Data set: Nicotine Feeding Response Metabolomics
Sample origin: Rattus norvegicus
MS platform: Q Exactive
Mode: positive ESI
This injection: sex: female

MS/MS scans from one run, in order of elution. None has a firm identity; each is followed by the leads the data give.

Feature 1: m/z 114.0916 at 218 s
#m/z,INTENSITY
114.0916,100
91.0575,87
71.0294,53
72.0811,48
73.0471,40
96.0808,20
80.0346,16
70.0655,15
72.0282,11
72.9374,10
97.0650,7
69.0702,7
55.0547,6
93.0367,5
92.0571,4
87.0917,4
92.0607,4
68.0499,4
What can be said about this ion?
Likely formula C6H11NO ([M+H]+, ion C6H12NO+).

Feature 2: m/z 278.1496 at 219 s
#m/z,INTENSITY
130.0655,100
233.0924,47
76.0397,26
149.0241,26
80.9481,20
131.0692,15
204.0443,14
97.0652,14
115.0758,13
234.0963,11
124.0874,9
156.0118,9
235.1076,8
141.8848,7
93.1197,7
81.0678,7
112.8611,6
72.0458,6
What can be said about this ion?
Likely formula C14H16N2O3 ([M+NH4]+, ion C14H20N3O3+).
Chance of each structure for C14H16N2O3 [M+NH4]+: ethyl 2-[[2-(1H-indol-3-yl)acetyl]amino]acetate, CCOC(=O)CNC(=O)Cc1c[nH]c2ccccc12, p=18%; other, p=82%
Peaks: 76.0397 C2H6NO2+; 97.0652 C6H9O+ (C8H11N3O2 lost); 115.0758 C6H11O2+ (C8H9N3O lost); 124.0874 C6H10N3+ (C8H10O3 lost); 130.0655 C9H8N+ (C5H12N2O3 lost); 149.0241 C8H5O3+ (C6H15N3 lost); 233.0924 C12H13N2O3+ (C2H7N lost); 235.1076 C12H15N2O3+ (C2H5N lost)

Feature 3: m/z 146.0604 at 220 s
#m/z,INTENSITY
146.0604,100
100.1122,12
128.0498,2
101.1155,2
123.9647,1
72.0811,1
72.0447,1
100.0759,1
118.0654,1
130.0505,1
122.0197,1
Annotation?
Ion formula probably C9H8NO+. The call may need more than this one scan.

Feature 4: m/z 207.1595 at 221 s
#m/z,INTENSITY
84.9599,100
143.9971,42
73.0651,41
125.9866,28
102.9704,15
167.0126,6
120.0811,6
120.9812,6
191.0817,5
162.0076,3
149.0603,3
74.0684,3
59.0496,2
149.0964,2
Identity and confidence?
Likely formula C10H22O4 ([M+H]+, ion C10H23O4+). Some main peaks are unassigned, so the spectrum may be mixed.

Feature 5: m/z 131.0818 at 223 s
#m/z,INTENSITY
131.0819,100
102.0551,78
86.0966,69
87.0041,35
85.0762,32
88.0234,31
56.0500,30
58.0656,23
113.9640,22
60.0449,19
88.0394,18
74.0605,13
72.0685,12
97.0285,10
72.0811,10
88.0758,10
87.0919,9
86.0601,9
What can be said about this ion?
Likely formula C5H10N2O2 ([M+H]+, ion C5H11N2O2+).
Chance of each structure for C5H10N2O2 [M+H]+: 2-imidazolidin-1-ylacetic acid, O=C(O)CN1CCNC1, p=26%; other, p=74%
Peaks: 56.0500 C3H6N+ (C2H5NO2 lost); 58.0656 C3H8N+ (C2H3NO2 lost); 60.0449 C2H6NO+ (C3H5NO lost); 72.0811 C4H10N+ (CHNO2 lost); 74.0605 C3H8NO+ (C2H3NO lost); 85.0762 C4H9N2+ (CH2O2 lost); 86.0601 C4H8NO+ (CH3NO lost); 87.0919 C4H11N2+ (CO2 lost); 88.0394 C3H6NO2+ (C2H5N lost); 88.0758 C4H10NO+ (HNCO lost); 102.0551 C4H8NO2+ (CH3N lost); 131.0819 C5H11N2O2+ precursor

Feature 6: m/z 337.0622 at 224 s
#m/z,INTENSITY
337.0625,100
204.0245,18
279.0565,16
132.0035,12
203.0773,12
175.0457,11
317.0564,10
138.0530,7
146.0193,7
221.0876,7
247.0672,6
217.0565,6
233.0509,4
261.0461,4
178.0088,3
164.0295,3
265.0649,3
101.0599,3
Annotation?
Losses from the precursor: HF to 317.0564. Low-mass fragments fit 101.0599 C5H9O2+. No confident formula. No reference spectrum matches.

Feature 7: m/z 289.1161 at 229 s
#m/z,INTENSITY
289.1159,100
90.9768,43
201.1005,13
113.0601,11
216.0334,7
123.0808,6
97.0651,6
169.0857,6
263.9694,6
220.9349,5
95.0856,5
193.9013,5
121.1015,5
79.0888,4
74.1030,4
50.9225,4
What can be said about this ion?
Likely formula C13H18N2O4 ([M+Na]+, ion C13H18N2NaO4+).

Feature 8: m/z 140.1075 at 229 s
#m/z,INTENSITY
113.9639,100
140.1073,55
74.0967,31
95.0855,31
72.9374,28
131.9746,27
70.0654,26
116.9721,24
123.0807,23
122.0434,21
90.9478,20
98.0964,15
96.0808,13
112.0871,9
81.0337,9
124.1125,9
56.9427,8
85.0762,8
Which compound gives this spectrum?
Ion formula probably C8H14NO+.

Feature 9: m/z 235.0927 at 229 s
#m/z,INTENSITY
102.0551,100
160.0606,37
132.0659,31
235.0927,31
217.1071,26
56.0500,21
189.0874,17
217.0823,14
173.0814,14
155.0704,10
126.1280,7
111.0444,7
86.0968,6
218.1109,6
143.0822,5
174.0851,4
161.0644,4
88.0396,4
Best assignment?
Tentatively Ethylenediaminetriacetic acid, O=C(O)CNCCN(CC(=O)O)CC(=O)O (C8H14N2O6, [M+H]+). Likely class: Carboxylic acids and derivatives.
Chance of each structure for C8H14N2O6 [M+H]+: Ethylenediaminetriacetic acid, O=C(O)CNCCN(CC(=O)O)CC(=O)O, p=60%; other, p=40%
Peaks: 56.0500 C3H6N+ (C5H9NO6 lost); 86.0968 C5H12N+ (C3H3NO6 lost); 102.0551 C4H8NO2+ (C4H7NO4 lost); 111.0444 C6H7O2+ (C2H8N2O4 lost); 132.0659 C5H10NO3+ (C3H5NO3 lost); 143.0822 C6H11N2O2+ (C2H4O4 lost); 160.0606 C6H10NO4+ (C2H5NO2 lost); 189.0874 C7H13N2O4+ (CH2O2 lost); 217.0823 C8H13N2O5+ (H2O lost); 235.0927 C8H15N2O6+ precursor

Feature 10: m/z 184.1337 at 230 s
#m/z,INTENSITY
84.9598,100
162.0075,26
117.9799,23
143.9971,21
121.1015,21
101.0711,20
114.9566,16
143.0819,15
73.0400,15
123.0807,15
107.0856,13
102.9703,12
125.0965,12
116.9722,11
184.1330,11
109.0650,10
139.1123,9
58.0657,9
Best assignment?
Ion formula C10H18NO2+; adduct and structure open. Another ion of the same compound would help confirm this. Some main peaks are unassigned, so the spectrum may be mixed.

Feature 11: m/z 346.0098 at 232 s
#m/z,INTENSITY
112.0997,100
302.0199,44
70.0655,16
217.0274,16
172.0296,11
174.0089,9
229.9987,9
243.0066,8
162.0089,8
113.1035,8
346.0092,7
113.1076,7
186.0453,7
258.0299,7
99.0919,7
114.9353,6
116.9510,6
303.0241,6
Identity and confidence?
Losses from the precursor: CO2 to 302.0199. Low-mass fragments fit 113.1076 C6H13N2+, 99.0919 C5H11N2+, 70.0655 C4H8N+. No confident formula. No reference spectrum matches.

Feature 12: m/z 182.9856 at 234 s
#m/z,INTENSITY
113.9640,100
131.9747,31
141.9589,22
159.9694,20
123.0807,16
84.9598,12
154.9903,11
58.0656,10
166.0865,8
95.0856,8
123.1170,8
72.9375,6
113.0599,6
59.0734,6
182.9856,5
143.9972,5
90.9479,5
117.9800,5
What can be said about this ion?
Reads as inorganic or metal-containing ion.

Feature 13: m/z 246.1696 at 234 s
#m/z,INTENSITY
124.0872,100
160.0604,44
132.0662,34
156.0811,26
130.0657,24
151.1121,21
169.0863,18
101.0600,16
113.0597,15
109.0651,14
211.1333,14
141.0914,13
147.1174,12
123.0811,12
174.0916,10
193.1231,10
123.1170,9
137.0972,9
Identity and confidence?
Ion formula probably C12H24NO4+. A better scan would help confirm this.
Peaks: 101.0600 C5H9O2+ (C7H15NO2 lost); 109.0651 C7H9O+ (C5H15NO3 lost); 113.0597 C6H9O2+ (C6H15NO2 lost); 123.0811 C8H11O+ (C4H13NO3 lost); 123.1170 C9H15+ (C3H9NO4 lost); 137.0972 C9H13O+ (C3H11NO3 lost); 141.0914 C8H13O2+ (C4H11NO2 lost); 147.1174 C11H15+ (CH9NO4 lost); 151.1121 C10H15O+ (C2H9NO3 lost); 160.0604 C6H10NO4+ (C6H14 lost); 169.0863 C9H13O3+ (C3H11NO lost); 193.1231 C12H17O2+ (2 H2O + NH3 lost); 211.1333 C12H19O3+ (H2O + NH3 lost)

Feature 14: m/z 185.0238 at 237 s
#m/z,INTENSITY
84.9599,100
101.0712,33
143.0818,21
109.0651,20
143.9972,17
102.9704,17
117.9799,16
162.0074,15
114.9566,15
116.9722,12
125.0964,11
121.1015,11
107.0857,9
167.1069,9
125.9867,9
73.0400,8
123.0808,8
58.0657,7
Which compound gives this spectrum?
Reads as inorganic or metal-containing ion. A better scan would help confirm this.

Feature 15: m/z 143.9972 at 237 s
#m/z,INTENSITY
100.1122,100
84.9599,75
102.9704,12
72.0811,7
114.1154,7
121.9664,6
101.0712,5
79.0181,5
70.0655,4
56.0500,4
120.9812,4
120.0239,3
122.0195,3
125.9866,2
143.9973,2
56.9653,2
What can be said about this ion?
No confident formula. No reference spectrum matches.
